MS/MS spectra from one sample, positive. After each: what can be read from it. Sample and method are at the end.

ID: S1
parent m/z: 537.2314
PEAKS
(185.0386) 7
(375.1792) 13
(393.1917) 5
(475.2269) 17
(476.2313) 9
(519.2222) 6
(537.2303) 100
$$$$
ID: Ion formula probably C25H38NaO11+. Elutes at 4.3 min.
Fragment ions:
- 537.2303 = C25H38NaO11+ (precursor)
- 519.2222 = C25H36NaO10+
- 375.1792 = C19H28NaO6+
Possible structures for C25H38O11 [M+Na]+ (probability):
- COC(=O)Cc1cc(O)c(CC=C(C)CCC(O)C(C)(C)O)cc1OC1OC(CO)C(O)C(O)C1O, p=0.11
- Cinnacasside E, COC(=O)Cc1cc(O)cc(CC=C(C)CCC(O)C(C)(C)O)c1OC1OC(CO)C(O)C(O)C1O, p=0.04
- none of these, p=0.85

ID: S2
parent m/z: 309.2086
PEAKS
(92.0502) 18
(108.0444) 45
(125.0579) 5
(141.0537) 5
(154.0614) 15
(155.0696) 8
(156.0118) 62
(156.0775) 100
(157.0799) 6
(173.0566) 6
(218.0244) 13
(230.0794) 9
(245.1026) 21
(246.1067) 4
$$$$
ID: Ion formula probably C18H29O4+. A better scan would help confirm this. Much of the strong signal is not assigned to this ion. Elutes at 4.4 min.

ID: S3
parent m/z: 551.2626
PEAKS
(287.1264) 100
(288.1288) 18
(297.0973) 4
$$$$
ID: Ion formula probably C30H40NaO8+. Elutes at 4.5 min.
Fragment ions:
- 287.1264 = C15H20NaO4+

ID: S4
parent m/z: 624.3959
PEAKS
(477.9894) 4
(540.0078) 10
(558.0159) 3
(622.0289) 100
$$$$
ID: Ion formula probably C30H58NO12+. This ion alone may not settle the call. Much of the strong signal is not assigned to this ion. Elutes at 6.2 min.

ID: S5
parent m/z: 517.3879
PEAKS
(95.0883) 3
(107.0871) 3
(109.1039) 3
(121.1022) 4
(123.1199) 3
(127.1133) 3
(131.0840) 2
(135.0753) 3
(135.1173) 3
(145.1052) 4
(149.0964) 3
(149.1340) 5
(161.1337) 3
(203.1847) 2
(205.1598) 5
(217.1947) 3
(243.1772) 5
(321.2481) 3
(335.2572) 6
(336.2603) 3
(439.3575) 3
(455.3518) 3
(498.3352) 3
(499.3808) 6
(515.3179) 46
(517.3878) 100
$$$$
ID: Low-mass fragments fit 161.1337 C12H17+, 149.1340 C11H17+, 135.1173 C10H15+, 121.1022 C9H13+. Elutes at 7.5 min.

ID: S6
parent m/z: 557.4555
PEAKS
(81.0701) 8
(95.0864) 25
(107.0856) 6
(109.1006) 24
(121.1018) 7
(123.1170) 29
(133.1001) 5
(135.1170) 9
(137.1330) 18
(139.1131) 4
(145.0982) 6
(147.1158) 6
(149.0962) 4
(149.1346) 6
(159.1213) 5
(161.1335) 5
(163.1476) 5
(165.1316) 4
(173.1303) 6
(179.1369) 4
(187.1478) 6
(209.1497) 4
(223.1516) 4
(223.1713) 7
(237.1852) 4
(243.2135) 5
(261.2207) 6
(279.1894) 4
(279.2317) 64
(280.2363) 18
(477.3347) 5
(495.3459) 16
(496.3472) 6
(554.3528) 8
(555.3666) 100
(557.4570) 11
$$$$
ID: Composition C36H61O4+; not identified further. A better scan would help confirm this. Elutes at 8.2 min.

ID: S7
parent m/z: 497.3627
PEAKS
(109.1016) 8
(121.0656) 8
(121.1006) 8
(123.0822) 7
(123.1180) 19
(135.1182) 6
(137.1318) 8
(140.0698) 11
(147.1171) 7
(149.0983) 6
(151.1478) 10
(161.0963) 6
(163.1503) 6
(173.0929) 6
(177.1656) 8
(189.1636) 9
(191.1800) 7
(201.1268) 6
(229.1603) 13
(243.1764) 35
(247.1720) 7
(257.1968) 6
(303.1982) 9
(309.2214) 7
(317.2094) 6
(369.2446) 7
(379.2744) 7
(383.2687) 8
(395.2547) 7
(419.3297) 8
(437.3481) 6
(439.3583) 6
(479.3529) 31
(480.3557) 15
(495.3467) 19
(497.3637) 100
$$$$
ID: Ion formula probably C32H49O4+. Elutes at 8.6 min.

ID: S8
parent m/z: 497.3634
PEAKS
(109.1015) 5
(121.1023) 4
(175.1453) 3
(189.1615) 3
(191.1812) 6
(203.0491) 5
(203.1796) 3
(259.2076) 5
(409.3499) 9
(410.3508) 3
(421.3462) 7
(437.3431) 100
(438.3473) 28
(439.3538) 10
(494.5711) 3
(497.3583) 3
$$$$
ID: Ion formula probably C32H49O4+. The call may need more than this one scan. Elutes at 9.3 min.
Fragment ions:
- 437.3431 = C30H45O2+
- 421.3462 = C30H45O+
- 409.3499 = C29H45O+
- 259.2076 = C18H27O+
- 191.1812 = C14H23+
- 109.1015 = C8H13+

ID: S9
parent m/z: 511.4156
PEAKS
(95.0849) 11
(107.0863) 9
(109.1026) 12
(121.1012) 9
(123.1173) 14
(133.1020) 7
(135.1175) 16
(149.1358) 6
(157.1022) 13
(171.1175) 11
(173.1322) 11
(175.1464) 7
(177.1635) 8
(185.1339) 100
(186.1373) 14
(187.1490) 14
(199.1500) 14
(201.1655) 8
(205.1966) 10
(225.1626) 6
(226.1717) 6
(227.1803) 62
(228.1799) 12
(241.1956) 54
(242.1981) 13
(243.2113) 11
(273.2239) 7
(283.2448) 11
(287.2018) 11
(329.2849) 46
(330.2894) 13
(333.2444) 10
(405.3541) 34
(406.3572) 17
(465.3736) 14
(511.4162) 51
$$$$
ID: Ion formula probably C34H55O3+. Elutes at 10.3 min.
Fragment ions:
- 511.4162 = C34H55O3+ (precursor)
- 465.3736 = C32H49O2+
- 405.3541 = C30H45+
- 333.2444 = C21H33O3+
- 329.2849 = C23H37O+
- 287.2018 = C19H27O2+
- 283.2448 = C21H31+
- 273.2239 = C19H29O+
- 243.2113 = C18H27+
- 241.1956 = C18H25+
- 227.1803 = C17H23+
- 205.1966 = C15H25+
- 201.1655 = C15H21+
- 199.1500 = C15H19+
- 187.1490 = C14H19+
- 185.1339 = C14H17+
- 171.1175 = C13H15+
- 157.1022 = C12H13+
- 135.1175 = C10H15+
- 133.1020 = C10H13+
- 123.1173 = C9H15+
- 121.1012 = C9H13+
- 109.1026 = C8H13+
- 107.0863 = C8H11+

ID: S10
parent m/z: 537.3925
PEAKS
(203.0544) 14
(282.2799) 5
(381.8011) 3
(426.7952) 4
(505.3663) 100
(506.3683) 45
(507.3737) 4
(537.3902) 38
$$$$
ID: Ion formula probably C33H54NaO4+. Elutes at 10.6 min.
Fragment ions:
- 537.3902 = C33H54NaO4+ (precursor)
- 505.3663 = C32H50NaO3+

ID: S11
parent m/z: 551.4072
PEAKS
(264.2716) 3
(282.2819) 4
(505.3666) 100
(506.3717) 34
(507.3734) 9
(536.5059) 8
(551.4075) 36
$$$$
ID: Precursor loses C2H6O to 505.3666. Ranked ion formulas (unconfirmed): C31H55N2O6+ (score 0.22, explains 53%). Elutes at 10.9 min.

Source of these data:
Source given for the study: food metagenome
Instrument: maXis
Sample: extract: ethanol-water (19:1); food category: food_source_plant; setting: solid material, frozen; method: C18 reverse phase UHPLC, ESI positive, Bruker maXis impact HD; material: Fig_dried_uncooked
Data set: GFOP - Food - Beverage - Data set 1
MassIVE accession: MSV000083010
